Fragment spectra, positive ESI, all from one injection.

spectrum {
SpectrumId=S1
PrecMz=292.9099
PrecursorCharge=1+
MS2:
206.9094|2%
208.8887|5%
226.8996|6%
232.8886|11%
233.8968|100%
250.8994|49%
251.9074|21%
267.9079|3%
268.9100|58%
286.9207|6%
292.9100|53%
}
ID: Likely inorganic or metal-containing ion. Retention time: 0.4 min.

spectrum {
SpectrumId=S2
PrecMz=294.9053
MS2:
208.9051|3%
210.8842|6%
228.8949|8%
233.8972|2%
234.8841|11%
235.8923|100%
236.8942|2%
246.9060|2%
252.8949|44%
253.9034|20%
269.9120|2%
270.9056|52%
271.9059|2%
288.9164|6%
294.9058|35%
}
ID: Neutral losses: C2H2O to 252.8949, C2H4O2 to 234.8841. No confident formula. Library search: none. Retention time: 0.5 min.

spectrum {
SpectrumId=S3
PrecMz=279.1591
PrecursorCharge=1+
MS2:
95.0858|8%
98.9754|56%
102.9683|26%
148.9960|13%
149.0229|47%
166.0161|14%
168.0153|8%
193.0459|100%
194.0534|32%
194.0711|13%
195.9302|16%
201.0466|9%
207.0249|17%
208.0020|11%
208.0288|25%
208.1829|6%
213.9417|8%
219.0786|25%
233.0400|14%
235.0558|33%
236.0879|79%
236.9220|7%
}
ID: Best ion formula, uncertain: C16H23O4+. A better scan would help confirm this. Retention time: 0.6 min.

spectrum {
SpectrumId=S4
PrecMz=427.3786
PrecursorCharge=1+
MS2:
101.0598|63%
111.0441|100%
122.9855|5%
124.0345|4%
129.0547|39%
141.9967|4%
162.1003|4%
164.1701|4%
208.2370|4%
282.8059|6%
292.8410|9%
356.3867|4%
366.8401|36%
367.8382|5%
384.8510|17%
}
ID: Small ions: 129.0547 C6H9O3+, 111.0441 C6H7O2+, 101.0598 C5H9O2+. Ranked ion formulas (unconfirmed): C26H51O4+, score 0.39. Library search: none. Retention time: 0.8 min.

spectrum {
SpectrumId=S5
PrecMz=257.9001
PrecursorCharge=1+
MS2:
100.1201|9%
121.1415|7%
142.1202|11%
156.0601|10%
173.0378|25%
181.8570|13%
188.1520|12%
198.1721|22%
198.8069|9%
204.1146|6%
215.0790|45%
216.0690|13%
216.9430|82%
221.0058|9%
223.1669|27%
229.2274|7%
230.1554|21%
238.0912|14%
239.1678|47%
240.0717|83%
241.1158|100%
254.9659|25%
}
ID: Likely inorganic or metal-containing ion. A better scan would help confirm this. Retention time: 0.9 min.

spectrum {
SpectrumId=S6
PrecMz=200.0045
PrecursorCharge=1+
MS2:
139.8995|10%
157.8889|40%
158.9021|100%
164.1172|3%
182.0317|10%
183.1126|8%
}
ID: Likely inorganic or metal-containing ion. Retention time: 1.1 min.

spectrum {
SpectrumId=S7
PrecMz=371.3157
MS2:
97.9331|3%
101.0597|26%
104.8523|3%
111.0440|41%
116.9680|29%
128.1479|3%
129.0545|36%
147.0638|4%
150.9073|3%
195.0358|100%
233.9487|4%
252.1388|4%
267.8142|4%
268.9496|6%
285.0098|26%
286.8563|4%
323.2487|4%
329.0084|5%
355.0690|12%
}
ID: Ion formula C22H43O4+; adduct and structure open. Some main peaks are unassigned, so the spectrum may be mixed. Retention time: 1.2 min.

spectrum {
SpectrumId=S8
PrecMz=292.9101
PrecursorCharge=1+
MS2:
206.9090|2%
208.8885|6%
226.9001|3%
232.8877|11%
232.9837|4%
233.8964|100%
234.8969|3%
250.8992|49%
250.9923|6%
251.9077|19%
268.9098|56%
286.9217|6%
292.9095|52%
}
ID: Likely inorganic or metal-containing ion. Retention time: 1.7 min.

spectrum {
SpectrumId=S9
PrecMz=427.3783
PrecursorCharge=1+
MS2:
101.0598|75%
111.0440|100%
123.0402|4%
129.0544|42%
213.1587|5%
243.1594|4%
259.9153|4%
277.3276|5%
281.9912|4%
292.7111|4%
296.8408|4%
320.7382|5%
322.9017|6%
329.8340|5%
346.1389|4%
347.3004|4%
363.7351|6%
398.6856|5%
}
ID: Ranked ion formulas (unconfirmed): C26H51O4+, score 0.55. Top candidate: [M+H]+ of C26H50O4. Assuming C26H51O4+: assigned ions: 243.1594 C13H23O4+, 129.0544 C6H9O3+, 111.0440 C6H7O2+, 101.0598 C5H9O2+. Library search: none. Retention time: 1.8 min.

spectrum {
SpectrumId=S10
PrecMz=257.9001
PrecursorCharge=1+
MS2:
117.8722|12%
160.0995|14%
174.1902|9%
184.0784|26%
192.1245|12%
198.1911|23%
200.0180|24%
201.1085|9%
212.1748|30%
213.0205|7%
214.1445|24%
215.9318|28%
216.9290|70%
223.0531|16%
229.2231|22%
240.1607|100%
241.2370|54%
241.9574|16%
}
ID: Likely inorganic or metal-containing ion. A better scan would help confirm this. Retention time: 2.0 min.

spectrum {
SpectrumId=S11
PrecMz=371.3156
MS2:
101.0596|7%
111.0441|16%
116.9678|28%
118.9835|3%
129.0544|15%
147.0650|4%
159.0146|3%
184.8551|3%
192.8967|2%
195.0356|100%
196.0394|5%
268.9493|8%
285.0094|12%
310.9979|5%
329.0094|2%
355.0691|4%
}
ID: Ion formula C22H43O4+; adduct and structure open. Some main peaks are unassigned, so the spectrum may be mixed. Retention time: 2.3 min.

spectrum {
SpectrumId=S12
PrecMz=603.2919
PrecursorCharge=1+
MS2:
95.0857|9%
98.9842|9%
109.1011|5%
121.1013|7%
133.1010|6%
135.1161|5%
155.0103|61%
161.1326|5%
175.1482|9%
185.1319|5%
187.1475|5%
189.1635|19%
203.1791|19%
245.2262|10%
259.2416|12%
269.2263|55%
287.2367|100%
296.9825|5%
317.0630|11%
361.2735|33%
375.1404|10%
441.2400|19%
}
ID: Best ion formula, uncertain: C29H48O11P+. Retention time: 3.1 min.
Assigned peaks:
m/z 441.2400 C23H38O6P+
m/z 375.1404 C13H28O10P+
m/z 361.2735 C23H37O3+
m/z 317.0630 C9H18O10P+
m/z 287.2367 C20H31O+
m/z 269.2263 C20H29+
m/z 259.2416 C19H31+
m/z 245.2262 C18H29+
m/z 203.1791 C15H23+
m/z 189.1635 C14H21+
m/z 187.1475 C14H19+
m/z 185.1319 C14H17+
m/z 175.1482 C13H19+
m/z 161.1326 C12H17+
m/z 155.0103 C3H8O5P+
m/z 135.1161 C10H15+
m/z 133.1010 C10H13+
m/z 121.1013 C9H13+
m/z 109.1011 C8H13+
m/z 98.9842 H4O4P+
m/z 95.0857 C7H11+

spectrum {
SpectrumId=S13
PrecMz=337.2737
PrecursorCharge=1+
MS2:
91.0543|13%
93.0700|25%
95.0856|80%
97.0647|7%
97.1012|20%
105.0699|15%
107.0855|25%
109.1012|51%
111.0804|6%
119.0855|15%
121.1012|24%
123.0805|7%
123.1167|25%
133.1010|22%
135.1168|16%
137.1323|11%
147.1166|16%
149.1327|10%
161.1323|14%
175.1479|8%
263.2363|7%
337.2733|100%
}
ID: Probably MG 18:2, C21H38O4, as [M+H-H2O]+. Retention time: 3.1 min.
Assigned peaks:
m/z 337.2733 C21H37O3+ precursor
m/z 263.2363 C18H31O+
m/z 175.1479 C13H19+
m/z 161.1323 C12H17+
m/z 149.1327 C11H17+
m/z 147.1166 C11H15+
m/z 137.1323 C10H17+
m/z 135.1168 C10H15+
m/z 133.1010 C10H13+
m/z 123.1167 C9H15+
m/z 123.0805 C8H11O+
m/z 121.1012 C9H13+
m/z 119.0855 C9H11+
m/z 111.0804 C7H11O+
m/z 109.1012 C8H13+
m/z 107.0855 C8H11+
m/z 105.0699 C8H9+
m/z 97.1012 C7H13+
m/z 97.0647 C6H9O+
m/z 95.0856 C7H11+
m/z 93.0700 C7H9+
m/z 91.0543 C7H7+

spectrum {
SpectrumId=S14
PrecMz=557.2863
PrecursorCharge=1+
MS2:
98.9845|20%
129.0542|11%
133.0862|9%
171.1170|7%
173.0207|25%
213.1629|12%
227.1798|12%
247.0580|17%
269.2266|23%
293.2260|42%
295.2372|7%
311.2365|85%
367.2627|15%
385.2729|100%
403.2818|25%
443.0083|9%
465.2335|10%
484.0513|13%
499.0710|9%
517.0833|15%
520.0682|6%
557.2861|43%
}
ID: Probably LPG 22:6, C28H45O9P, as [M+H]+. Retention time: 3.2 min.
Assigned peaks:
m/z 557.2861 C28H46O9P+ precursor
m/z 367.2627 C25H35O2+
m/z 311.2365 C22H31O+
m/z 293.2260 C22H29+
m/z 269.2266 C20H29+
m/z 247.0580 C6H16O8P+
m/z 227.1798 C17H23+
m/z 213.1629 C16H21+
m/z 173.0207 C3H10O6P+
m/z 171.1170 C13H15+
m/z 133.0862 C6H13O3+
m/z 129.0542 C6H9O3+
m/z 98.9845 H4O4P+

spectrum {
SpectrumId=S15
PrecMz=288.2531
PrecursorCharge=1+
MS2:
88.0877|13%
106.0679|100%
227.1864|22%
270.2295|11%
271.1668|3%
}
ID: Ion formula C16H34NO3+; adduct and structure open. A better scan would help confirm this. Some main peaks are unassigned, so the spectrum may be mixed. Retention time: 3.2 min.

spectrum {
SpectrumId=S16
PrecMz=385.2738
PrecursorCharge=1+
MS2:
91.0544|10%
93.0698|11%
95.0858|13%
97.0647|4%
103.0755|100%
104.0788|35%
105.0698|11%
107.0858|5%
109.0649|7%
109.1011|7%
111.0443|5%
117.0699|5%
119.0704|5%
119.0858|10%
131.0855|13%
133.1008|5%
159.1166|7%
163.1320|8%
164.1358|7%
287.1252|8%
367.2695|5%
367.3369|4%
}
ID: Best ion formula, uncertain: C25H37O3+. A better scan would help confirm this. Retention time: 3.3 min.
Assigned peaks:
m/z 163.1320 C8H19O3+
m/z 159.1166 C12H15+
m/z 133.1008 C10H13+
m/z 131.0855 C10H11+
m/z 119.0858 C9H11+
m/z 119.0704 C5H11O3+
m/z 117.0699 C9H9+
m/z 111.0443 C6H7O2+
m/z 109.1011 C8H13+
m/z 109.0649 C7H9O+
m/z 107.0858 C8H11+
m/z 105.0698 C8H9+
m/z 103.0755 C5H11O2+
m/z 97.0647 C6H9O+
m/z 95.0858 C7H11+
m/z 93.0698 C7H9+
m/z 91.0544 C7H7+

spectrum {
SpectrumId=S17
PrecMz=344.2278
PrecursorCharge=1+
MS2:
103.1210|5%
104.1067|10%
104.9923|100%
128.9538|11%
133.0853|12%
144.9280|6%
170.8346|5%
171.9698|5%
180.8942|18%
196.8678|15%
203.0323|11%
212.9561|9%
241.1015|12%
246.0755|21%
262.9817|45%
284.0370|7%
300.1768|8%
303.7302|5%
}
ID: Ion formula C14H34NO8+; adduct and structure open. Some main peaks are unassigned, so the spectrum may be mixed. Retention time: 3.4 min.

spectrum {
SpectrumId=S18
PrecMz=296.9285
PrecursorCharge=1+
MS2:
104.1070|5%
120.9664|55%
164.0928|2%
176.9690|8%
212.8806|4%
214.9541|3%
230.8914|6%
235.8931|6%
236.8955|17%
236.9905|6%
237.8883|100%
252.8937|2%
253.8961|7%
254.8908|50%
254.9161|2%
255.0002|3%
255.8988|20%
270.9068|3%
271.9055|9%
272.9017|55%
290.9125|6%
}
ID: Likely inorganic or metal-containing ion. Retention time: 3.5 min.

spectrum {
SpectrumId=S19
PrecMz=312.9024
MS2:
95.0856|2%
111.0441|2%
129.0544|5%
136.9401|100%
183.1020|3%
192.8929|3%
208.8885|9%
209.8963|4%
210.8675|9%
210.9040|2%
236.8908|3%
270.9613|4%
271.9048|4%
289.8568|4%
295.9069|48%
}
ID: Likely inorganic or metal-containing ion. Retention time: 3.6 min.

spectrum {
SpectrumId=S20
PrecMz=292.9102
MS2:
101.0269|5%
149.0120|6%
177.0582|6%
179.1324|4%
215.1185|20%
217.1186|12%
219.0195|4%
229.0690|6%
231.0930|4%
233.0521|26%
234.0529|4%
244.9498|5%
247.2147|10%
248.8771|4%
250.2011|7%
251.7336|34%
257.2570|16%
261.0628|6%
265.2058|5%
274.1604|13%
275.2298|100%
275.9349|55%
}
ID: Likely inorganic or metal-containing ion. A better scan would help confirm this. Retention time: 3.7 min.

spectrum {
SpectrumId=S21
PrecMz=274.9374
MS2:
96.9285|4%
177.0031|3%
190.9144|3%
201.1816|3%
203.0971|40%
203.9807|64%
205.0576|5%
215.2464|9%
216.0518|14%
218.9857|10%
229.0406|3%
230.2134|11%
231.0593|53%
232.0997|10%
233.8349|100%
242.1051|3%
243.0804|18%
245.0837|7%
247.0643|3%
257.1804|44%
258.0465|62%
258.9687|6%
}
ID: Likely inorganic or metal-containing ion. A better scan would help confirm this. Retention time: 3.7 min.

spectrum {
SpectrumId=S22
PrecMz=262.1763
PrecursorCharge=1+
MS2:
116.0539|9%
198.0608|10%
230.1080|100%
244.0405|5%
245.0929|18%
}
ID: Best ion formula, uncertain: C11H24N3O4+. A better scan would help confirm this. Some main peaks are unassigned, so the spectrum may be mixed. Retention time: 3.8 min.

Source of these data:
Organism: Mus musculus
Instrument: LTQ Orbitrap Velos Pro
Preparation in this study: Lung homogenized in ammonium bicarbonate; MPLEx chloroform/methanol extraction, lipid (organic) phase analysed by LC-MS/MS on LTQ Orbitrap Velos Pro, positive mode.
Sample metadata: material: lung; time: 4 days; method: lipidomics LC-MS/MS positive mode, LTQ Orbitrap Velos Pro
Project: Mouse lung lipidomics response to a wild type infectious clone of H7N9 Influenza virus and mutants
